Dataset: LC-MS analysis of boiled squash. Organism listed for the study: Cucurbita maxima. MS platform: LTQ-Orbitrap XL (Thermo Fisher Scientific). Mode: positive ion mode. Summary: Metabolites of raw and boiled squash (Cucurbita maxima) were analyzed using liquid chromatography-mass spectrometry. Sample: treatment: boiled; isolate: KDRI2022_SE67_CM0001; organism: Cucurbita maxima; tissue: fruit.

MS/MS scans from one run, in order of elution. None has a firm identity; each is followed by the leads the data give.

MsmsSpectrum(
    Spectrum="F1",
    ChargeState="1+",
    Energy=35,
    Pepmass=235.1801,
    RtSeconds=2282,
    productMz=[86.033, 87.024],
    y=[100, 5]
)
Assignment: Tentative composition C14H23N2O+. Some main peaks are unassigned, so the spectrum may be mixed.

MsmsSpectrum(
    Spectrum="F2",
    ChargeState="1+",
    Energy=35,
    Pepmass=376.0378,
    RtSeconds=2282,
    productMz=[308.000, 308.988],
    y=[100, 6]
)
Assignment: [M+H]+ of C15H16Cl3N3O2; best candidate, uncertain: Prochloraz, CCCN(CCOc1c(Cl)cc(Cl)cc1Cl)C(=O)n1ccnc1. Likely class: Phenol ethers. This scan alone may not settle the call. Estimated probability 0.69.
Possible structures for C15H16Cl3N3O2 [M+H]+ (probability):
- Prochloraz, CCCN(CCOc1c(Cl)cc(Cl)cc1Cl)C(=O)n1ccnc1: 0.69
- something else: 0.31
Assigned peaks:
- 308.000 C12H13Cl3NO2+

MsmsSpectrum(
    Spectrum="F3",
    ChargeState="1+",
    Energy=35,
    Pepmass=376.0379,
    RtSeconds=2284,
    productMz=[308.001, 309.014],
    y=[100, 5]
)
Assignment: Prochloraz, CCCN(CCOc1c(Cl)cc(Cl)cc1Cl)C(=O)n1ccnc1 or a close isomer (C15H16Cl3N3O2, [M+H]+). Estimated probability 1.00.
Possible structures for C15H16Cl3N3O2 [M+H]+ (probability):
- Prochloraz, CCCN(CCOc1c(Cl)cc(Cl)cc1Cl)C(=O)n1ccnc1: 0.37
- something else: 0.63
Assigned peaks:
- 308.001 C12H13Cl3NO2+

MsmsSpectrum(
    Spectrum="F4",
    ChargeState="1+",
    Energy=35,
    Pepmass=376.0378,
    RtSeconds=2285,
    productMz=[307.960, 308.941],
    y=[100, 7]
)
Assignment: Ion formula C15H17Cl3N3O2+; adduct and structure open. This scan alone may not settle the call. Some main peaks are unassigned, so the spectrum may be mixed.

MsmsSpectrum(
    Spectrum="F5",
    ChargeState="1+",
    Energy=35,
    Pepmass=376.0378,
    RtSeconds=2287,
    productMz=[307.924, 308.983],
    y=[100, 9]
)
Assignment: Ion formula C15H17Cl3N3O2+; adduct and structure open. This scan alone may not settle the call. Some main peaks are unassigned, so the spectrum may be mixed.

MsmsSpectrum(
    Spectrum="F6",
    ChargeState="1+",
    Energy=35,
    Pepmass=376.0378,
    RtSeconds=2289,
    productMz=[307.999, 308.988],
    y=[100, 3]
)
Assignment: [M+H]+ of C15H16Cl3N3O2, probably Prochloraz, CCCN(CCOc1c(Cl)cc(Cl)cc1Cl)C(=O)n1ccnc1. Estimated probability 0.89.
Possible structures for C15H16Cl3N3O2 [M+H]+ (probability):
- Prochloraz, CCCN(CCOc1c(Cl)cc(Cl)cc1Cl)C(=O)n1ccnc1: 0.89
- something else: 0.11
Assigned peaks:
- 307.999 C12H13Cl3NO2+

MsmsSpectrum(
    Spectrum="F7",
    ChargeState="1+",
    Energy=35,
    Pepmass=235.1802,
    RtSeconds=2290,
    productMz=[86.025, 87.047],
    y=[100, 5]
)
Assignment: Tentative composition C14H23N2O+. Some main peaks are unassigned, so the spectrum may be mixed.

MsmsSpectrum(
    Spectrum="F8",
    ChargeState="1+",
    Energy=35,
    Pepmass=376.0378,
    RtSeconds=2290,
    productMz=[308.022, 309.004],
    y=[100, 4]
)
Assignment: [M+H]+ of C15H16Cl3N3O2, probably Prochloraz, CCCN(CCOc1c(Cl)cc(Cl)cc1Cl)C(=O)n1ccnc1. This scan alone may not settle the call. Estimated probability 0.83.
Possible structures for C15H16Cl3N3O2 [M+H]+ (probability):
- Prochloraz, CCCN(CCOc1c(Cl)cc(Cl)cc1Cl)C(=O)n1ccnc1: 0.83
- something else: 0.17

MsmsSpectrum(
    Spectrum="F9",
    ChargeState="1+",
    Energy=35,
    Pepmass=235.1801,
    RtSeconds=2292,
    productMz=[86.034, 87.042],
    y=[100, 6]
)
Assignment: Tentative composition C14H23N2O+. Some main peaks are unassigned, so the spectrum may be mixed.

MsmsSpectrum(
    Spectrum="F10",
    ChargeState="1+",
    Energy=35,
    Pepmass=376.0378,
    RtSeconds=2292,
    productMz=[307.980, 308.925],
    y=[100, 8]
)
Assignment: Tentative composition C15H17Cl3N3O2+. This scan alone may not settle the call.

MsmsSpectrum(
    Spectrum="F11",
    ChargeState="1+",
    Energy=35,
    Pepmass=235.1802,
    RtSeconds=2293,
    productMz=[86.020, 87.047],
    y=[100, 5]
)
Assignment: Tentative composition C14H23N2O+. Some main peaks are unassigned, so the spectrum may be mixed.

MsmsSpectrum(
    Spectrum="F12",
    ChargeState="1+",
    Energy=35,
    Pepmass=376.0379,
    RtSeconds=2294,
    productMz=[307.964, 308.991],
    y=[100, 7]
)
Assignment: [M+H]+ of C15H16Cl3N3O2, probably Prochloraz, CCCN(CCOc1c(Cl)cc(Cl)cc1Cl)C(=O)n1ccnc1. This scan alone may not settle the call. Estimated probability 0.83.
Possible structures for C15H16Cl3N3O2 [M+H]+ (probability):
- Prochloraz, CCCN(CCOc1c(Cl)cc(Cl)cc1Cl)C(=O)n1ccnc1: 0.83
- something else: 0.17

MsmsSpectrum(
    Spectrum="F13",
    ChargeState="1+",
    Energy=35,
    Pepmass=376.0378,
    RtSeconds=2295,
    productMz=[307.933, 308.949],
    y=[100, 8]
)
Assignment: Tentative composition C15H17Cl3N3O2+. This scan alone may not settle the call. Some main peaks are unassigned, so the spectrum may be mixed.

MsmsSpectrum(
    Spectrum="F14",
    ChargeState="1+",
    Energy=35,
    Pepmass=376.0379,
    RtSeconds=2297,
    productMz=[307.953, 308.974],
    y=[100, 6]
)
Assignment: Tentative composition C15H17Cl3N3O2+. This scan alone may not settle the call. Some main peaks are unassigned, so the spectrum may be mixed.

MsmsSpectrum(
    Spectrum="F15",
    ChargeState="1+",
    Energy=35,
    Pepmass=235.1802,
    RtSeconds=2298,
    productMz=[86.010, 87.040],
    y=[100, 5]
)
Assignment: Tentative composition C14H23N2O+. Some main peaks are unassigned, so the spectrum may be mixed.
